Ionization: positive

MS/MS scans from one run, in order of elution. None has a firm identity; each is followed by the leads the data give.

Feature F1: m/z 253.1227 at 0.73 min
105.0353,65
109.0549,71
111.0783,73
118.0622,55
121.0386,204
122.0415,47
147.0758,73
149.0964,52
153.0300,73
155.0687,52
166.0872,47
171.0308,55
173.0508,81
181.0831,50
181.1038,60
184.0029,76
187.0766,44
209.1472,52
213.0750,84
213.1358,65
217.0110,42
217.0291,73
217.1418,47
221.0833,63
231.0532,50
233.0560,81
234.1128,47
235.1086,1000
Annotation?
By mass alone: 147.0758 C5H11N2O3+. No confident formula. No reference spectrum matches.

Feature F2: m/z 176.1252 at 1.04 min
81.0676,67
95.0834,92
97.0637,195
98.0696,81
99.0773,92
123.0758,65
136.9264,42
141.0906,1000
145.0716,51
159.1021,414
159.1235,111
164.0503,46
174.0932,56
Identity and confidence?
By mass alone: 159.1235 C6H15N4O+. No confident formula. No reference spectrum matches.

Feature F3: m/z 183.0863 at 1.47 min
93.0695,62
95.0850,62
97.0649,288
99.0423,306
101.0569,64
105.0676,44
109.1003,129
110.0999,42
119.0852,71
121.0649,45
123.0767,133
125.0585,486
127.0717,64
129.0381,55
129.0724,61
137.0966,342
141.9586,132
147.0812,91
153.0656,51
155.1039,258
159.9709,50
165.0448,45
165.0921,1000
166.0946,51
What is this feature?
By mass alone: 153.0656 C7H9N2O2+, 109.1003 C8H13+. No confident formula. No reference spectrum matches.

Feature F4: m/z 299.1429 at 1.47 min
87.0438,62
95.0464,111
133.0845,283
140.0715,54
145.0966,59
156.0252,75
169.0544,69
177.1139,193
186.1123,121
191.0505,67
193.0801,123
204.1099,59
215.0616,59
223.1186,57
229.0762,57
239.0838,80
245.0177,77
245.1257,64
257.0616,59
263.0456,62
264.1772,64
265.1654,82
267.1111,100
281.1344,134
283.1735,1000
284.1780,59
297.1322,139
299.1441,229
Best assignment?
By mass alone: 145.0966 C6H13N2O2+, 87.0438 C4H7O2+. No confident formula. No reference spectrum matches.

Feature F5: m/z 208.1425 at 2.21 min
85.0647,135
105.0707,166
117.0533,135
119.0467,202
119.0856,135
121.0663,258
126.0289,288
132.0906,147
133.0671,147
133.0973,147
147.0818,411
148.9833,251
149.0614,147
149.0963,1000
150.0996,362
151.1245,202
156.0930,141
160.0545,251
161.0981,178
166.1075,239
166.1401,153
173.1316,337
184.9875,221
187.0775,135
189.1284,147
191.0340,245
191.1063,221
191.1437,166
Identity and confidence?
By mass alone: 133.0973 C5H13N2O2+, 119.0856 C9H11+, 85.0647 C5H9O+. No confident formula. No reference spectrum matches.

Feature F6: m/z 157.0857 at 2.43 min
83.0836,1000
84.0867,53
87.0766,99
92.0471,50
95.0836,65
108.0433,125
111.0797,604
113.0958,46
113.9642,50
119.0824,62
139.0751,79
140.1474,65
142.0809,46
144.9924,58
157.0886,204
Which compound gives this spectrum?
The ion is C8H13O3+. This scan alone may not settle the call. Some main peaks are unassigned, so the spectrum may be mixed.

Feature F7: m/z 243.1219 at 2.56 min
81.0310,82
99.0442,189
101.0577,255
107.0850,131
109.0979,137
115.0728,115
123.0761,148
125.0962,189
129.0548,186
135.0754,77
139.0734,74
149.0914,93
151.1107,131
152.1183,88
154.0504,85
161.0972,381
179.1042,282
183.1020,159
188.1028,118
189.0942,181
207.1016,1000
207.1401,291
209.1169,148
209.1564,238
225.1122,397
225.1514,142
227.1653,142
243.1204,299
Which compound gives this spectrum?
Best ion formula, uncertain: C12H19O5+.

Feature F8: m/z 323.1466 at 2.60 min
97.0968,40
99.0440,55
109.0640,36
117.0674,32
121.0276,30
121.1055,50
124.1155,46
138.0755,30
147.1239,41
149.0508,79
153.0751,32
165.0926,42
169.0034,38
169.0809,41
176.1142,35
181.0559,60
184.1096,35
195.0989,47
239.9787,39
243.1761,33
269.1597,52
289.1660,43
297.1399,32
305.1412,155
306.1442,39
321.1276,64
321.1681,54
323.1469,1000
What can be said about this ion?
Best ion formula, uncertain: C15H24NaO6+.

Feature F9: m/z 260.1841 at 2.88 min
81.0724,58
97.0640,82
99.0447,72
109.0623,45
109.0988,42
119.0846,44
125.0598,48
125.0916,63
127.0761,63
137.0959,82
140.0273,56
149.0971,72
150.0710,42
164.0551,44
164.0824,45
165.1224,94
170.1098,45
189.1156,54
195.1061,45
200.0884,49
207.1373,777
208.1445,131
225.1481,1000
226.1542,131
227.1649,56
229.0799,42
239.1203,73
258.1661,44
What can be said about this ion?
No confident formula. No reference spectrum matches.

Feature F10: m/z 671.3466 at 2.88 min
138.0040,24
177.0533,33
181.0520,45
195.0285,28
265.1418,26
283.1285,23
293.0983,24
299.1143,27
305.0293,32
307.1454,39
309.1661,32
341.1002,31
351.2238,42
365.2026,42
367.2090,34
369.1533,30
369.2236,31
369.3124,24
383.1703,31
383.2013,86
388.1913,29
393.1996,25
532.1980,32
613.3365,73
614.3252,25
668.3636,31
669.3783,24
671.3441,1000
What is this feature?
No confident formula. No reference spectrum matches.

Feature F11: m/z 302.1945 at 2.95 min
99.0420,86
109.0646,76 [C7H9O+]
123.0400,76
135.0786,97
139.0767,83
141.0899,70 [C8H13O2+]
145.0969,52
157.1004,61 [C12H13+]
163.1107,51 [C11H15O+]
167.0437,49
167.1048,208
185.1163,55 [C10H17O3+]
193.1601,61
202.0306,52
209.1174,480 [C12H17O3+ loss of C3H11NO2]
210.1576,65
213.1487,66 [C12H21O3+ loss of C3H7NO2]
225.1494,72
231.1355,114
249.1509,299
251.1644,156
263.0802,59
266.1459,73
267.1580,1000 [C15H23O4+ loss of H2O + NH3]
268.1636,232
285.1298,80
300.1935,56
302.1976,58 [precursor]
What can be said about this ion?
Best ion formula, uncertain: C15H28NO5+. This scan alone may not settle the call. Confidence 0.50.

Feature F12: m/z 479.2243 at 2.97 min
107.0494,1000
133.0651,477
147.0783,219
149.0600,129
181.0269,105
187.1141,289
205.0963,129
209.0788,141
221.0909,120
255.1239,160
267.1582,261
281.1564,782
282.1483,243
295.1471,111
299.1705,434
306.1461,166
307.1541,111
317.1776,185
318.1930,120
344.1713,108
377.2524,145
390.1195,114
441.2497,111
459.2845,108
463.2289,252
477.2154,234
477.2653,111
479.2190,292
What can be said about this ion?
By mass alone: 107.0494 C7H7O+. No confident formula. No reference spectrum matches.

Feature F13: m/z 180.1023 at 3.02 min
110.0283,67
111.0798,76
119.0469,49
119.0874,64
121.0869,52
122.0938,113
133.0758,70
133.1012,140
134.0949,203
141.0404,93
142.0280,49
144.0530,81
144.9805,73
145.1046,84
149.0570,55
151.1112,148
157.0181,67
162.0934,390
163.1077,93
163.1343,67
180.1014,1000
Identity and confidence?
Best ion formula, uncertain: C10H14NO2+.

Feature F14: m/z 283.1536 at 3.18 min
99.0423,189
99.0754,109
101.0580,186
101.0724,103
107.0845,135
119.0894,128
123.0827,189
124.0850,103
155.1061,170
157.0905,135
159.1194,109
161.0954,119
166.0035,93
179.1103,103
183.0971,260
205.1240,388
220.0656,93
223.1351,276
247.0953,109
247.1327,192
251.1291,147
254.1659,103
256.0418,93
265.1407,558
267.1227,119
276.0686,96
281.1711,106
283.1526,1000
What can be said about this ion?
Best ion formula, uncertain: C15H23O5+.

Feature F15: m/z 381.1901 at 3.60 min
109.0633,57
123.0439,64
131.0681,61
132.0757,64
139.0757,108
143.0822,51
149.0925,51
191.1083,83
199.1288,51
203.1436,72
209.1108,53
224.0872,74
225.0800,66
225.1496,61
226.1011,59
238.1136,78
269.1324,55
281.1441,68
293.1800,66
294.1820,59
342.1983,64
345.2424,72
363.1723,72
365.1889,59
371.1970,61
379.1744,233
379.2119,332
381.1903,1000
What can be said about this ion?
By mass alone: 139.0757 C8H11O2+, 123.0439 C7H7O2+. No confident formula. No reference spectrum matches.

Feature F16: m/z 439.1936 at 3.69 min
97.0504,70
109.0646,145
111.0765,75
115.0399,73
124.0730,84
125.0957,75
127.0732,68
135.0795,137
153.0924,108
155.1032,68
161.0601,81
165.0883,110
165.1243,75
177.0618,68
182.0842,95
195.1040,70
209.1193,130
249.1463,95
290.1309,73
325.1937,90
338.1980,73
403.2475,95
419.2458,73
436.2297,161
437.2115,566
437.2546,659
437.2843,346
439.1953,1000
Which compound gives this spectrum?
By mass alone: 125.0957 C8H13O+, 109.0646 C7H9O+, 97.0504 C3H5N4+. No confident formula. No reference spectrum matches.

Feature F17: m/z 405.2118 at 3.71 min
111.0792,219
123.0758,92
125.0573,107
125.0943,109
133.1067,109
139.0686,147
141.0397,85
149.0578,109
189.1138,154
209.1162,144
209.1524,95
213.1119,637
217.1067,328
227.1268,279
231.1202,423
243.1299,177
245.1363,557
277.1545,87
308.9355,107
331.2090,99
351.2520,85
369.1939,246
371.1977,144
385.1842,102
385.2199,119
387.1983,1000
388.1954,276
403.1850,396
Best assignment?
The ion is C19H33O9+. This scan alone may not settle the call.

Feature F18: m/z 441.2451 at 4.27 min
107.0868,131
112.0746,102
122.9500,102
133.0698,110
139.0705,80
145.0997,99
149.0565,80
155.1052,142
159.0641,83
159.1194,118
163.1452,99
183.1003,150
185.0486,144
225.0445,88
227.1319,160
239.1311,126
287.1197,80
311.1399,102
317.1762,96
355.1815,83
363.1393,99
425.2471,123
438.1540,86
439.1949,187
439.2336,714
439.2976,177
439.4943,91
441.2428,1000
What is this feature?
No confident formula. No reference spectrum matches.

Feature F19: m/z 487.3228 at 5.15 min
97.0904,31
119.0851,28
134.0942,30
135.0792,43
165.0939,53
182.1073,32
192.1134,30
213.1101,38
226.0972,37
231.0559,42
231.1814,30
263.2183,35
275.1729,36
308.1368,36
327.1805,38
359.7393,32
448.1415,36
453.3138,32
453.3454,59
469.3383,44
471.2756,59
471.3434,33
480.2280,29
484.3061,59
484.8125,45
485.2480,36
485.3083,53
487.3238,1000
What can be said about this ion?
Best ion formula, uncertain: C24H48NaO8+. Another ion of the same compound would help confirm this.
